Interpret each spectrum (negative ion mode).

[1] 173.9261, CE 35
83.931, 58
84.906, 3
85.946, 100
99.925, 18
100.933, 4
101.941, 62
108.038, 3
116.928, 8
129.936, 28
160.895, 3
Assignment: Reads as inorganic or metal-containing ion. RT = 375 s

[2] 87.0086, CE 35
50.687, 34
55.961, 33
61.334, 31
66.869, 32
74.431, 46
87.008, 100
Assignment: Ion formula C3H3O3-; adduct and structure open. Possibly formed in the source. Some main peaks are unassigned, so the spectrum may be mixed. RT = 386 s

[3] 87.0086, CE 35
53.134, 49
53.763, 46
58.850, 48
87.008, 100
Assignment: Ion formula C3H3O3-; adduct and structure open. Possibly formed in the source. Some main peaks are unassigned, so the spectrum may be mixed. RT = 375 s

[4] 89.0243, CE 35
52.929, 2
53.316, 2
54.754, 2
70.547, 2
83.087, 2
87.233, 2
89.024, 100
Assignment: Ion formula C3H5O3-; adduct and structure open. A better scan would help confirm this. RT = 387 s

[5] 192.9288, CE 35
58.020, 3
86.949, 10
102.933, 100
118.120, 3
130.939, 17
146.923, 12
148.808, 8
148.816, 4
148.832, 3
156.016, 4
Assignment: Reads as inorganic or metal-containing ion. RT = 384 s

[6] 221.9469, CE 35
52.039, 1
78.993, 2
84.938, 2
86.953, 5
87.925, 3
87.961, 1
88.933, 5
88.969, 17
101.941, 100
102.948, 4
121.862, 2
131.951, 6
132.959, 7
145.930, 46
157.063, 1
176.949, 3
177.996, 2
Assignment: Reads as inorganic or metal-containing ion. RT = 383 s

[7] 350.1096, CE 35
58.976, 3
87.008, 100 = C3H3O3-
98.061, 22 = C5H8NO-
100.040, 5 = C4H6NO2-
102.056, 22 = C4H8NO2-
130.851, 3
148.808, 5
148.816, 4
170.045, 20 = C7H8NO4-
179.019, 49 = C5H7O7-
191.918, 5
214.047, 3
235.907, 3
257.895, 3
260.885, 3
306.155, 35
Assignment: Likely formula C13H21NO10 ([M-H]-, ion C13H20NO10-). Class: Organooxygen compounds. The spectrum may be mixed. RT = 379 s.
Possible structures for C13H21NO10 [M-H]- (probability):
N-Acetyl-9-O-acetylneuraminic acid, CC(=O)NC1C(O)CC(O)(C(=O)O)OC1C(O)C(O)COC(C)=O 30%
7-O-Acetyl-N-acetylneuraminic acid, CC(=O)NC1C(O)CC(O)(C(=O)O)OC1C(OC(C)=O)C(O)CO 9%
CC(=O)NC1C(OC(C)=O)CC(O)(C(=O)O)OC1C(O)C(O)CO 6%
CC(=O)N(C(C)=O)C1C(O)CC(O)(C(=O)O)OC1C(O)C(O)CO 4%
not listed 51%

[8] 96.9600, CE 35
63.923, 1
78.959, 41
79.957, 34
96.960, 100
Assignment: Ion formula HO4S-; adduct and structure open. Possibly formed in the source. RT = 377 s

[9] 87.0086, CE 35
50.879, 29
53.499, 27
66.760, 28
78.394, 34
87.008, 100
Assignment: Ion formula probably C3H3O3-. Possibly formed in the source. RT = 380 s

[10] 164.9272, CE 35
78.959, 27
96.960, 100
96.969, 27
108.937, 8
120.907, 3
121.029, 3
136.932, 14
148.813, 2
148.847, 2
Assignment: Reads as inorganic or metal-containing ion. The spectrum may be mixed. RT = 390 s

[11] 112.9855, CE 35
55.050, 7
61.990, 7
68.995, 100 = CF3- (CO2 lost)
84.990, 25 = CF3O- (CO lost)
112.985, 31 = precursor
Assignment: [M-H]- of C2HF3O2, probably Trifluoroacetic acid, O=C(O)C(F)(F)F. RT = 390 s.
Possible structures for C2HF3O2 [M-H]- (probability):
Trifluoroacetic acid, O=C(O)C(F)(F)F 81%
not listed 19%

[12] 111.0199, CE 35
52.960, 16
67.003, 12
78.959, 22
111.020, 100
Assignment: Ion formula probably C4H3N2O2-. RT = 386 s

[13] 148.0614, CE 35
52.360, 15
53.304, 16
56.209, 14
68.274, 17
70.029, 65 = C3H4NO- (C2H6O3 lost)
70.228, 15
106.826, 16
108.598, 17
120.066, 100 = C4H10NO3- (CO lost)
132.329, 14
141.019, 17
142.328, 16
Assignment: Ion formula probably C5H10NO4-. RT = 379 s

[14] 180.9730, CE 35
75.940, 4
80.924, 4
90.904, 7
92.920, 45
92.993, 6
96.960, 8
112.985, 100 = C2F3O2- (CHNaO2 lost)
136.909, 12
136.983, 5 = C2HF3NaO2- (CO2 lost)
148.806, 11
148.815, 7
148.831, 6
Assignment: Likely formula C2HF3O2 ([M-H+HCOONa]-, ion C3HF3NaO4-). Another ion of the same compound would help confirm this. The spectrum may be mixed. RT = 386 s

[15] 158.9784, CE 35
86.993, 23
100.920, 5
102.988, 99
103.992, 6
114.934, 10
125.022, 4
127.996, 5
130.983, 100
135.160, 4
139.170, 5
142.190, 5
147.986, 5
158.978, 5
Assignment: Reads as magnesium adduct ion (MgC3H3O6-). RT = 375 s

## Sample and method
Organism or sample type: Homo sapiens
Acquired on: Thermo Fusion Tribrid Orbitrap
Study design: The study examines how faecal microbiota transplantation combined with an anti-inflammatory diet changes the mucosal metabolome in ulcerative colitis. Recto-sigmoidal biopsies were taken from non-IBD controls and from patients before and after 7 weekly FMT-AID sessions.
Treatment: after FMT-AID
Clinical group: ulcerative colitis
Material: colon biopsy
This injection: chromatography: Reversed phase; ACQUITY UPLC CSH C18 (100 x 1 mm, 1.7 um); sample source: Biopsy
Title: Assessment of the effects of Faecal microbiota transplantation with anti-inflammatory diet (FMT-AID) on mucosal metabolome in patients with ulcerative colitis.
